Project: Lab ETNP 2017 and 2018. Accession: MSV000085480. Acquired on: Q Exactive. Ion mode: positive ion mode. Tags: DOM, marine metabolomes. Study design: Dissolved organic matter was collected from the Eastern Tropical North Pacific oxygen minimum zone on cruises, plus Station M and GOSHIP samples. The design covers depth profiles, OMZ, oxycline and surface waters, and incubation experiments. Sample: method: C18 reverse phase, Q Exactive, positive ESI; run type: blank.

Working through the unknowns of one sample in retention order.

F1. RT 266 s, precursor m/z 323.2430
minor (<8%): 131.1069 [C7H15O2+], 220.8038, 90.0421, 77.8782
intermediate (8-33%): 175.1330 [C9H19O3+]
dominant (>33%): 117.0910 [C6H13O2+]
Interpretation: Likely formula C16H34O6 ([M+H]+, ion C16H35O6+). Estimated probability 0.73.

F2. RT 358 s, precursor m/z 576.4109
minor (<8%): 209.1174 [C12H17O3+], 191.1073 [C12H15O2+], 195.2037, 239.1493 [C10H23O6+], 221.1380 [C10H21O5+]
intermediate (8-33%): 233.1903 [C16H25O+], 121.0648 [C8H9O+], 559.3848 [C30H55O9+ (loss of NH3)], 165.0909 [C10H13O2+], 177.1120 [C8H17O4+], 447.2572 [C22H39O9+], 87.0441 [C4H7O2+], 147.0806 [C10H11O+], 321.2400, 576.4064 [precursor]
dominant (>33%): 89.0597 [C4H9O2+], 133.0858 [C6H13O3+], 277.2158 [C18H29O2+]
Interpretation: [M+NH4]+ of C30H54O9; best candidate, uncertain: Anapoe-X-114, CC(C)(C)CC(C)(C)c1ccc(OCCOCCOCCOCCOCCOCCOCCOCCO)cc1. Estimated probability 0.52.
Possible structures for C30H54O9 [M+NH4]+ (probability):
- Anapoe-X-114, CC(C)(C)CC(C)(C)c1ccc(OCCOCCOCCOCCOCCOCCOCCOCCO)cc1 (0.52)
- CCCCCCCCc1ccc(OCCOCCOCCOCCOCCOCCOCCOCCO)cc1 (0.11)
- something else (0.37)

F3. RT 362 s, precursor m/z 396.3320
minor (<8%): 203.1631, 89.0598 [C4H9O2+], 101.0957 [C6H13O+], 355.1874
intermediate (8-33%): 396.3305 [precursor]
dominant (>33%): 87.0805 [C5H11O+], 145.1222 [C8H17O2+]
Interpretation: Tentative composition C20H46NO6+. Likely class: Organooxygen compounds. Estimated probability 0.78.

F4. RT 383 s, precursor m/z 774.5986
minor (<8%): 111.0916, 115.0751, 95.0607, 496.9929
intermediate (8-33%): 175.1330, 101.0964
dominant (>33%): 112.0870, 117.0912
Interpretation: No annotation.

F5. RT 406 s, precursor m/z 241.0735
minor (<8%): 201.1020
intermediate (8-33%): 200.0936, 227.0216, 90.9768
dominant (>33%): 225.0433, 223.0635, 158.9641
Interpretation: Reads as siloxane background ion. Estimated probability 0.95.

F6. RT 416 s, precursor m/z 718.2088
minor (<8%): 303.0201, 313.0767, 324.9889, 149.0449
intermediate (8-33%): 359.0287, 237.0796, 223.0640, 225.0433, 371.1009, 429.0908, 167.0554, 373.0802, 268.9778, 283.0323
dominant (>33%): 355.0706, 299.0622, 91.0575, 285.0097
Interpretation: Reads as siloxane background ion. Estimated probability 0.95.

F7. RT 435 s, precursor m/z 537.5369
minor (<8%): 537.5365 [precursor]
intermediate (8-33%): 281.2956 [C18H37N2+], 299.3056 [C18H39N2O+]
dominant (>33%): 282.2794 [C18H36NO+]
Interpretation: [M+H]+ of C34H68N2O2; a weak lead is N-[2-(hexadecanoylamino)ethyl]hexadecanamide, CCCCCCCCCCCCCCCC(=O)NCCNC(=O)CCCCCCCCCCCCCCC or something close to it. Likely class: Fatty Acyls. Estimated probability 0.61.
Possible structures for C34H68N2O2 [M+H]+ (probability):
- N-[2-(hexadecanoylamino)ethyl]hexadecanamide, CCCCCCCCCCCCCCCC(=O)NCCNC(=O)CCCCCCCCCCCCCCC (0.61)
- 2-hexyl-N-[2-(2-hexyldecanoylamino)ethyl]decanamide, CCCCCCCCC(CCCCCC)C(=O)NCCNC(=O)C(CCCCCC)CCCCCCCC (0.04)
- something else (0.35)

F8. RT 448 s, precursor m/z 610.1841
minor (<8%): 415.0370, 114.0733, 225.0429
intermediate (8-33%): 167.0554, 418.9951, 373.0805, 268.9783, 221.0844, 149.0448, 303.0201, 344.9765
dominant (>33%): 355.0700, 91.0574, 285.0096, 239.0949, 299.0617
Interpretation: Reads as siloxane background ion. Estimated probability 0.95.

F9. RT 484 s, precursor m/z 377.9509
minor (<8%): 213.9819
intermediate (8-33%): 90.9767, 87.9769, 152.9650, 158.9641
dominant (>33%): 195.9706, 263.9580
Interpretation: Reads as inorganic or metal-containing ion. Estimated probability 0.80.

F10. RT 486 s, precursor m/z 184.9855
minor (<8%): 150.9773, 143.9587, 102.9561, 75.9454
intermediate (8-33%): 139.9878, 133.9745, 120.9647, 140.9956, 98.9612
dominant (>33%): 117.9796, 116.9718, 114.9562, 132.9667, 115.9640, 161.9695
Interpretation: Reads as inorganic or metal-containing ion. Estimated probability 0.80.

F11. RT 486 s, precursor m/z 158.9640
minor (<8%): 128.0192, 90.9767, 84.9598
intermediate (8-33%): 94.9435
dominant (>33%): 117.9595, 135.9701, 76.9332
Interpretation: Reads as inorganic or metal-containing ion. Estimated probability 0.80.

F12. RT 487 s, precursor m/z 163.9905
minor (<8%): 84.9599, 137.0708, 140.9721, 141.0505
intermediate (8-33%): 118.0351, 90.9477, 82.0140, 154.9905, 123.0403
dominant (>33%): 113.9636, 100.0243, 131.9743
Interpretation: Probably not a sample metabolite as such: iron adduct ion, FeC5H6N3+. Estimated probability 0.90.
